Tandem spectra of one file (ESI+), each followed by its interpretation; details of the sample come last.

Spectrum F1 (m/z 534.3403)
534.3411 100 = C28H49NNaO7+ precursor; 531.3842 6; 478.2751 8 = C24H41NNaO7+ (loss of C4H8); 422.2152 43 = C20H33NNaO7+; 382.1410 6; 370.2088 7; 369.1043 6; 366.1555 7 = C16H25NNaO7+; 332.2640 6; 279.1562 7 = C14H24NaO4+; 257.7315 7; 222.1102 11 = C10H17NNaO3+; 215.1036 6 = C12H16NaO2+; 190.0701 7; 187.1490 6 = C14H19+; 177.1043 7; 133.0324 6; 119.0885 7
Result: Ion formula probably C28H49NNaO7+. Confidence 0.59. Observed at 8.5 min.

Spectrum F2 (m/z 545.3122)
471.2391 27 = C27H35O7+ (loss of C4H10O); 415.1749 25 = C23H27O7+; 358.2514 17; 356.1512 16; 323.1870 100 = C18H27O5+; 292.2134 17; 267.1212 98 = C14H19O5+; 235.1323 19 = C14H19O3+; 222.0805 16; 177.0875 34; 163.1110 89 = C11H15O+; 161.0802 18 = C7H13O4+; 160.0815 21; 153.1806 16; 149.0572 16; 147.0821 20; 131.0475 18; 107.0509 42
Result: Ion formula probably C31H45O8+. Confidence 0.80. Observed at 8.5 min.
Chance of each structure for C31H44O8 [M+H]+: CC(C)(C)c1cc(CCC(=O)OCC(CO)(CO)COC(=O)CCc2ccc(O)c(C(C)(C)C)c2)ccc1O: 19%; CCCCOc1cccc(CC=C=C(Cc2cccc(OCCCC)c2)C(O)C(O)C(O)C(O)C(O)CO)c1: 3%; CCCCOc1ccccc1CC=C=C(Cc1ccccc1OCCCC)C(O)C(O)C(O)C(O)C(O)CO: 3%; something else: 75%

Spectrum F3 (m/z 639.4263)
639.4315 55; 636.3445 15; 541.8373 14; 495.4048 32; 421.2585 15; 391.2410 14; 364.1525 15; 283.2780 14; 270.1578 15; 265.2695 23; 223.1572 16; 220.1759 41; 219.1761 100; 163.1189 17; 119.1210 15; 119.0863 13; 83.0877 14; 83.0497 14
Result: Ion formula probably C39H59O7+. Another ion of the same compound would help confirm this. Much of the strong signal is not assigned to this ion. Observed at 8.5 min.

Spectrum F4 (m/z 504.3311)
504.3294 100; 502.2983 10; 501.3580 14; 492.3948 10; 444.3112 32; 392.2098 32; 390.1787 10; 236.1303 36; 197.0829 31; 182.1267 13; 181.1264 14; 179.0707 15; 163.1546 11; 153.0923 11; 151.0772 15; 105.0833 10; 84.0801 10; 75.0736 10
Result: Mass differences fit C2H4O2 to 444.3112. By mass alone: 163.1546 C6H19N4O+, 153.0923 C9H13O2+, 84.0801 C5H10N+. Often a marker: 84.0801 (lysine or pipecolate immonium); isomers are possible. Observed at 8.7 min.

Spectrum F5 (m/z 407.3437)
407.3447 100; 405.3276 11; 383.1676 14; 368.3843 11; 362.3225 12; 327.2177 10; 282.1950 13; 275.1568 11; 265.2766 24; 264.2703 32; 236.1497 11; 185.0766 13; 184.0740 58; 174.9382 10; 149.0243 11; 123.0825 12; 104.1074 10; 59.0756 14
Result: Mass differences fit CH3NO to 362.3225. By mass alone: 104.1074 C5H14NO+. Often a marker: 104.1074 (choline); isomers are possible. Observed at 8.7 min.

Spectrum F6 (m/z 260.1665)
260.1661 61 = C16H22NO2+ precursor; 202.0997 9; 189.0730 11; 188.0719 24 = C11H10NO2+ (loss of C5H12); 187.0651 9; 176.0714 48 = C10H10NO2+ (loss of C6H12); 175.0636 100; 148.0786 15; 147.0687 57; 146.0612 20 = C9H8NO+; 133.0515 11; 130.0665 10 = C9H8N+; 126.9747 9; 119.0714 9; 106.1068 10; 93.0705 16 = C7H9+; 73.9651 9; 62.9162 11
Result: Ion C16H22NO2+, likely [M+H]+ of C16H21NO2; structure open. Likely class: Quinolines and derivatives. Confidence 0.86. Observed at 8.8 min.
Chance of each structure for C16H21NO2 [M+H]+: 2-heptyl-3-hydroxy-4(1H)-Quinolone, CCCCCCCc1nc2ccccc2c(O)c1O: 43%; something else: 57%

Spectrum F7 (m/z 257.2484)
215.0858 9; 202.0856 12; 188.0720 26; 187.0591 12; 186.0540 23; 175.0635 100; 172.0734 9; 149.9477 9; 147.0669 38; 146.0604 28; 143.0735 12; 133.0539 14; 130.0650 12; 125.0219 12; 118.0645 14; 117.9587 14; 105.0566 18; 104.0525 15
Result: Ion formula probably C16H33O2+. This scan alone may not settle the call. Much of the strong signal is not assigned to this ion. Observed at 8.9 min.

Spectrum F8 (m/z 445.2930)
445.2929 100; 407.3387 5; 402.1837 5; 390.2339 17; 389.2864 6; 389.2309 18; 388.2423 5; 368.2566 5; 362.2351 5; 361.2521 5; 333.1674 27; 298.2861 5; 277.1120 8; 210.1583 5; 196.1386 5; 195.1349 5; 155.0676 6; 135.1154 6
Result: Ion formula probably C25H42NaO5+. Another ion of the same compound would help confirm this. Observed at 8.9 min.

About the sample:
Species named by the depositors: Homo sapiens
MS platform: maXis
Study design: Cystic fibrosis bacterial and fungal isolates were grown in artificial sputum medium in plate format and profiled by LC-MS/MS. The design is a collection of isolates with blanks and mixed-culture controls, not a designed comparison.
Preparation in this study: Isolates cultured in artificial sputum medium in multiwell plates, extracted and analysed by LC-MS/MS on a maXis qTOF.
Material: culture
Medium: artificial sputum medium
Data set: CF Strains ASM Media
Tags: Cystic Fibrosis, isolates, pathogen
Accession: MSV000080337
